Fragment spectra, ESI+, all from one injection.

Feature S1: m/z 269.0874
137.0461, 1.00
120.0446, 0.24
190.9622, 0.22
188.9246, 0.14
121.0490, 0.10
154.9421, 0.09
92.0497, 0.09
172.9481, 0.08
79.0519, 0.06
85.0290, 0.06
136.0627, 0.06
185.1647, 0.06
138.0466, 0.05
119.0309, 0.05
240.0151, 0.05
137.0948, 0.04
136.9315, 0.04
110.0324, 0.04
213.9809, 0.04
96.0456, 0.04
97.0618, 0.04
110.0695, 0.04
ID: Likely formula C10H12N4O5 ([M+H]+, ion C10H13N4O5+). Estimated probability 0.88. RT 1.1 min.
Peak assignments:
- 137.0461: C5H5N4O+
- 120.0446: C7H6NO+
- 92.0497: C6H6N+
- 85.0290: C4H5O2+
Possible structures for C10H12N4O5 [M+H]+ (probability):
- 0.28 Allopurinol riboside, OCC1OC(n2ncc3c(O)ncnc32)C(O)C1O
- 0.06 Inosine, O=c1nc[nH]c2c1ncn2C1OC(CO)C(O)C1O
- 0.66 none of these

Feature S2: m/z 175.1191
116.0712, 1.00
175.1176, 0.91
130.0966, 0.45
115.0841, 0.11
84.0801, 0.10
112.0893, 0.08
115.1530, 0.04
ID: [M+H]+ of C6H14N4O2; best candidate, uncertain: Arginine, NC(N)=NCCCC(N)C(=O)O. Estimated probability 0.56. RT 0.3 min.
Peak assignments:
- 175.1176: C6H15N4O2+ precursor
- 130.0966: C5H12N3O+ (loss of CH3NO)
- 116.0712: C5H10NO2+ (loss of CH5N3)
- 84.0801: C5H10N+ (loss of CH5N3O2)
Possible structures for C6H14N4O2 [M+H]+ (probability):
- 0.56 Arginine, NC(N)=NCCCC(N)C(=O)O
- 0.04 [1-amino-4-(diaminomethylideneamino)butyl] formate, NC(N)=NCCCC(N)OC=O
- 0.03 3-amino-5-(diaminomethylideneamino)pentanoic acid, N=C(N)NCCC(N)CC(=O)O
- 0.37 none of these

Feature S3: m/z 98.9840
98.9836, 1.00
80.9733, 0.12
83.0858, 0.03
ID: Ion formula probably H4O4P+. May be an in-source fragment. Estimated probability 0.84. RT 0.9 min.
Peak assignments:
- 98.9836: H4O4P+ precursor
- 80.9733: H2O3P+ (loss of H2O)

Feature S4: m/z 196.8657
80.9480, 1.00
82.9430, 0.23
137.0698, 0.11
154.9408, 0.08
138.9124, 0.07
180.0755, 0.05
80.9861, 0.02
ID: Reads as inorganic or metal-containing ion. Estimated probability 0.80. RT 0.4 min.

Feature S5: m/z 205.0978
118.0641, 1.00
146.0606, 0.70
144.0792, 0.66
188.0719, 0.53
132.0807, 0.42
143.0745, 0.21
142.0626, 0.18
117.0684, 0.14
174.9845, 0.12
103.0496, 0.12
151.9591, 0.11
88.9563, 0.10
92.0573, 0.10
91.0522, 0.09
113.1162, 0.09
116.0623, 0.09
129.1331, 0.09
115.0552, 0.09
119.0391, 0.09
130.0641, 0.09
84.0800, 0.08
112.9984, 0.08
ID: [M+H]+ of C11H12N2O2; best candidate, uncertain: Tryptophan, NC(Cc1c[nH]c2ccccc12)C(=O)O. Class: Indoles and derivatives. Estimated probability 0.68. RT 0.9 min.
Peak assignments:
- 188.0719: C11H10NO2+ (loss of NH3)
- 146.0606: C9H8NO+ (loss of C2H5NO)
- 132.0807: C9H10N+ (loss of C2H3NO2)
- 130.0641: C9H8N+ (loss of C2H5NO2)
- 118.0641: C8H8N+ (loss of C3H5NO2)
- 117.0684: C9H9+ (loss of C2H4N2O2)
- 115.0552: C9H7+ (loss of C2H6N2O2)
- 103.0496: C3H7N2O2+
- 84.0800: C5H10N+
Possible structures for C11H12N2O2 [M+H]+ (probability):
- 0.68 Tryptophan, NC(Cc1c[nH]c2ccccc12)C(=O)O
- 0.32 none of these

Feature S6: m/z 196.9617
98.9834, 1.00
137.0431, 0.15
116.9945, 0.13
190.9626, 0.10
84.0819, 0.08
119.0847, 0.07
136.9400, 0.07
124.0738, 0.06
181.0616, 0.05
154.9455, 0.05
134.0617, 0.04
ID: Reads as inorganic or metal-containing ion. Estimated probability 0.80. RT 0.8 min.

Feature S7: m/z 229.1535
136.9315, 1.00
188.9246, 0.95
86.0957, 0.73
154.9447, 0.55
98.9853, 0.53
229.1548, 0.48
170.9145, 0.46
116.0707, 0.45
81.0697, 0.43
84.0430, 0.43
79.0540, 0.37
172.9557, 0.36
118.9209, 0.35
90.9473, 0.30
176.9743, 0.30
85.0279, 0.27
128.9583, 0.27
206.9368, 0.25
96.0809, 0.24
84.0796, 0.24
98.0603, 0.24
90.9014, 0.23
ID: Ion formula probably C11H21N2O3+. This scan alone may not settle the call. Much of the strong signal is not assigned to this ion. RT 1.0 min.

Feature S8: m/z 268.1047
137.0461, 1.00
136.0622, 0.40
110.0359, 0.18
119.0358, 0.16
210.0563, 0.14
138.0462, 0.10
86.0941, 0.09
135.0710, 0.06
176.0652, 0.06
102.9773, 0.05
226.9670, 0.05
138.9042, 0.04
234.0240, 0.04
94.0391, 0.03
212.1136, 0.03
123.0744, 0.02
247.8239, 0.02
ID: [M+H]+ of C10H13N5O4, probably Adenosine, Nc1ncnc2c1ncn2C1OC(CO)C(O)C1O. Estimated probability 0.77. RT 0.5 min.
Peak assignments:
- 176.0652: C5H10N3O4+ (loss of C5H4N2)
- 137.0461: C5H5N4O+
- 136.0622: C5H6N5+ protonated adenine
- 119.0358: C5H3N4+
- 110.0359: C4H4N3O+
Possible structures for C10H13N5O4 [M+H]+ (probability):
- 0.77 Adenosine, Nc1ncnc2c1ncn2C1OC(CO)C(O)C1O
- 0.23 none of these

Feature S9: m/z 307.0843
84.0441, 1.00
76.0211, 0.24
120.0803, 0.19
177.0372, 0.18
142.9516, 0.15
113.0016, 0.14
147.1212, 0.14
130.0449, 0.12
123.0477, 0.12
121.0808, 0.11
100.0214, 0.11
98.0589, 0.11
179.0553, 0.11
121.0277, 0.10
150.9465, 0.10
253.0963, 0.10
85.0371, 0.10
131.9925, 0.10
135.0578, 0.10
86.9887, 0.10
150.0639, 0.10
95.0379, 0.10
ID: No formula scored well. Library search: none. RT 0.9 min.

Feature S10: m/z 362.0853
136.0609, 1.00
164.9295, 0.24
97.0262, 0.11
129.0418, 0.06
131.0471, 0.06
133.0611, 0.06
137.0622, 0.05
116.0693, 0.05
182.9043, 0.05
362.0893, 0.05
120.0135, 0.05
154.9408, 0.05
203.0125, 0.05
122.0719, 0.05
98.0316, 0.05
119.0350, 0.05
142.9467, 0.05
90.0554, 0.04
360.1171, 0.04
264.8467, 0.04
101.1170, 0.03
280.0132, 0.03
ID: Likely formula C11H16N5O7P ([M+H]+, ion C11H17N5O7P+). This scan alone may not settle the call. Estimated probability 0.76. RT 0.7 min.
Peak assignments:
- 362.0893: C11H17N5O7P+ precursor
- 133.0611: C4H9N2O3+
- 90.0554: C3H8NO2+
Possible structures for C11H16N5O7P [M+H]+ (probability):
- 0.15 COP(=O)(O)OCC1OC(n2cnc3c(N)ncnc32)C(O)C1O
- 0.08 2'-O-methyladenosine 5'-monophosphate, COC1C(O)C(COP(=O)(O)O)OC1n1cnc2c(N)ncnc21
- 0.06 COC1C(COP(=O)(O)O)OC(n2cnc3c(N)ncnc32)C1O
- 0.03 COC1C(O)C(OCP(=O)(O)O)OC1n1cnc2c(N)ncnc21
- 0.68 none of these

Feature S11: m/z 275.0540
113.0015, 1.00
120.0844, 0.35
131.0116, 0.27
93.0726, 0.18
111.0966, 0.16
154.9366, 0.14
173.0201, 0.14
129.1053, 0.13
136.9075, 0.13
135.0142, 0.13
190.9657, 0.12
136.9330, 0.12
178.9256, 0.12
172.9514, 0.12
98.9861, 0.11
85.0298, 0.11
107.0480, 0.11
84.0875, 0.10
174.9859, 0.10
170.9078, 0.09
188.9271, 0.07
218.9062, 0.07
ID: Precursor loses C6H10O5 to 113.0015. Low-mass fragments fit 85.0298 C4H5O2+. No formula scored well. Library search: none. RT 1.0 min.

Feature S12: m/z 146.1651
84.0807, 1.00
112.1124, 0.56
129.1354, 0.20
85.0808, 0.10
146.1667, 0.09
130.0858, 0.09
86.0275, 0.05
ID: The ion is C7H20N3+. Much of the strong signal is not assigned to this ion. RT 0.2 min.

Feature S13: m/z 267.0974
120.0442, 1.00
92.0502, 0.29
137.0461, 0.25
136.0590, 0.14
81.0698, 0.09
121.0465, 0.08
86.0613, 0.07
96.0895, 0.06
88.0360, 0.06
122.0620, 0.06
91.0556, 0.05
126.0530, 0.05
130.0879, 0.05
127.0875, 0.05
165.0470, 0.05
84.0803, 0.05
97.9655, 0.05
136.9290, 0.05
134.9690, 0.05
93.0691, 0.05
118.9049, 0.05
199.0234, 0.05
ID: Ion formula probably C12H15N2O5+. Estimated probability 0.66. RT 1.2 min.
Peak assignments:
- 136.0590: C4H10NO4+
- 127.0875: C6H11N2O+
- 120.0442: C7H6NO+
- 93.0691: C7H9+
- 92.0502: C6H6N+
- 91.0556: C7H7+
- 86.0613: C4H8NO+
- 84.0803: C5H10N+
- 81.0698: C6H9+
Possible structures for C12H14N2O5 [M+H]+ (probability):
- 0.11 Aminobenzoyl-glutamate, Nc1ccc(C(=O)NC(CCC(=O)O)C(=O)O)cc1
- 0.89 none of these

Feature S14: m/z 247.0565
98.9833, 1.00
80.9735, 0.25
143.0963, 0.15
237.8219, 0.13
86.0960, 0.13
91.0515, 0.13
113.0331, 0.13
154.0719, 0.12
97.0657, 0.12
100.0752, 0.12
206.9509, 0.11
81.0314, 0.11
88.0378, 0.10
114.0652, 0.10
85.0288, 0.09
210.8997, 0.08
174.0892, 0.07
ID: Low-mass fragments fit 114.0652 C4H8N3O+, 113.0331 C4H5N2O2+, 97.0657 C6H9O+, 88.0378 C3H6NO2+, 86.0960 C5H12N+, 85.0288 C4H5O2+. No formula scored well. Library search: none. RT 0.9 min.

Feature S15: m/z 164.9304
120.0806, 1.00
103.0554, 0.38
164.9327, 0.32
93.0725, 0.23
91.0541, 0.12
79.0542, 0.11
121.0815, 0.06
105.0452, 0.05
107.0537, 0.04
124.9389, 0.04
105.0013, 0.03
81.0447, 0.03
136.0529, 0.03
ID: No formula scored well. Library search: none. RT 0.4 min.

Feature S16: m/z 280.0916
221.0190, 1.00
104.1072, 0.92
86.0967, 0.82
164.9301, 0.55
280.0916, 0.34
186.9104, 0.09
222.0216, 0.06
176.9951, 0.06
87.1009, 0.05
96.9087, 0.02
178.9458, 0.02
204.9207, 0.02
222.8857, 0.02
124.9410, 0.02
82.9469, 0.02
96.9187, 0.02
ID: [M+Na]+ of C8H20NO6P; best candidate, uncertain: Glycero-3-phosphocholine, C[N+](C)(C)CCOP(=O)([O-])OCC(O)CO. Class: Glycerophospholipids. Estimated probability 0.61. RT 0.3 min.
Peak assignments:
- 280.0916: C8H20NNaO6P+ precursor
- 221.0190: C5H11NaO6P+ (loss of C3H9N)
- 104.1072: C5H14NO+
- 86.0967: C5H12N+
Possible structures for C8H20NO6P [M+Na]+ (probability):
- 0.61 Glycero-3-phosphocholine, C[N+](C)(C)CCOP(=O)([O-])OCC(O)CO
- 0.07 beta-glycerylphosphocholine, C[N+](C)(C)CCOP(=O)([O-])OC(CO)CO
- 0.32 none of these

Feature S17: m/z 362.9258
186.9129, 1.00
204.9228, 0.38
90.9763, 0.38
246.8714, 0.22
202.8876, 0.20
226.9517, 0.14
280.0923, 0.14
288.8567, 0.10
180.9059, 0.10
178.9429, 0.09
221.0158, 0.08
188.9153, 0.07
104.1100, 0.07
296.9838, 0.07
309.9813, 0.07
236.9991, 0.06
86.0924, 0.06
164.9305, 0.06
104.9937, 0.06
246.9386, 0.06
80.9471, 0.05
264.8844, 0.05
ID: Reads as inorganic or metal-containing ion. This scan alone may not settle the call. Estimated probability 0.77. RT 0.2 min.

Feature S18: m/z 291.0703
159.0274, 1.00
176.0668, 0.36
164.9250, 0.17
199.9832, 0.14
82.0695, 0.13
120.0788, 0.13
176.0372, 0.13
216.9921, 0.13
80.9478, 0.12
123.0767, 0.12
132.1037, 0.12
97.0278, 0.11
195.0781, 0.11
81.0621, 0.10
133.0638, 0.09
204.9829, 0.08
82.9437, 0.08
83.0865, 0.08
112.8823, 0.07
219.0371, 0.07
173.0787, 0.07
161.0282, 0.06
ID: [M+Na]+ of C10H12N4O5; best candidate, uncertain: Inosine, O=c1nc[nH]c2c1ncn2C1OC(CO)C(O)C1O. This scan alone may not settle the call. Estimated probability 0.65. RT 0.6 min.
Peak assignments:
- 219.0371: C8H8N2NaO4+ (loss of C2H4N2O)
- 195.0781: C9H11N2O3+ (loss of CHN2NaO2)
- 173.0787: C7H10N4Na+
- 159.0274: C5H4N4NaO+
- 97.0278: C5H5O2+
- 83.0865: C6H11+
Possible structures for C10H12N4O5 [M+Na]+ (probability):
- 0.65 Inosine, O=c1nc[nH]c2c1ncn2C1OC(CO)C(O)C1O
- 0.03 Allopurinol riboside, OCC1OC(n2ncc3c(O)ncnc32)C(O)C1O
- 0.32 none of these

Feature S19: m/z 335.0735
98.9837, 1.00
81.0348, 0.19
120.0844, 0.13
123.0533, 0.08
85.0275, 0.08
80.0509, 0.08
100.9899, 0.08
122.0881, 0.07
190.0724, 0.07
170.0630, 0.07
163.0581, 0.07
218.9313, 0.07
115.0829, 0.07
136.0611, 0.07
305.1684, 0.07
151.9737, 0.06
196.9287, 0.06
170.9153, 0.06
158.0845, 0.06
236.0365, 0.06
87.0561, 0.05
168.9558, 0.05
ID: Ion formula probably C9H20O11P+. Estimated probability 0.52. RT 0.9 min.
Peak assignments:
- 98.9837: H4O4P+
- 85.0275: C4H5O2+
- 81.0348: C5H5O+
Possible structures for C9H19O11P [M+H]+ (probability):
- 0.05 O=P(O)(O)OCC(CO)OC1OC(CO)C(O)C(O)C1O
- 0.04 1-galactosyl-glycerol 3-phosphate, O=P(O)(O)OCC(O)COC1OC(CO)C(O)C(O)C1O
- 0.04 O=P(O)(O)OCC(O)C(O)C1OC(CO)C(O)C(O)C1O
- 0.87 none of these

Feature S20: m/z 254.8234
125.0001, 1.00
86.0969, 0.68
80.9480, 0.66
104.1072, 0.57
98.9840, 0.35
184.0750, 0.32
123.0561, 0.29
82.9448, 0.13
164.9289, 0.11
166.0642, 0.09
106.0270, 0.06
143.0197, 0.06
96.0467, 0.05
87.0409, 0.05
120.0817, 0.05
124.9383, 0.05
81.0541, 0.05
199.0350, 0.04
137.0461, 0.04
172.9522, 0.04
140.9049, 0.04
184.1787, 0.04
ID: No formula scored well. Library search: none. RT 0.5 min.

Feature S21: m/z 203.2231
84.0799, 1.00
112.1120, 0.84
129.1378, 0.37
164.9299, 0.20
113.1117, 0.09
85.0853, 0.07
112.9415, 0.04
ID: [M+H]+ of C10H26N4, probably Spermine, NCCCNCCCCNCCCN. Class: Organonitrogen compounds. Estimated probability 0.89. RT 0.3 min.
Peak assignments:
- 129.1378: C7H17N2+ (*CCCCNCCCN)
- 84.0799: C5H10N+
Possible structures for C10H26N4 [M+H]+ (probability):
- 0.89 Spermine, NCCCNCCCCNCCCN
- 0.11 none of these

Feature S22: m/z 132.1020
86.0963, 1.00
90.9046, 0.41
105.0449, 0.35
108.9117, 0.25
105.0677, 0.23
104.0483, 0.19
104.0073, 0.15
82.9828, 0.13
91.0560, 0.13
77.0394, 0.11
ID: Likely formula C6H13NO2 ([M+H]+, ion C6H14NO2+). Much of the strong signal is not assigned to this ion. RT 1.1 min.

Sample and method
Sample origin: Mus musculus
Instrument: maXis
Study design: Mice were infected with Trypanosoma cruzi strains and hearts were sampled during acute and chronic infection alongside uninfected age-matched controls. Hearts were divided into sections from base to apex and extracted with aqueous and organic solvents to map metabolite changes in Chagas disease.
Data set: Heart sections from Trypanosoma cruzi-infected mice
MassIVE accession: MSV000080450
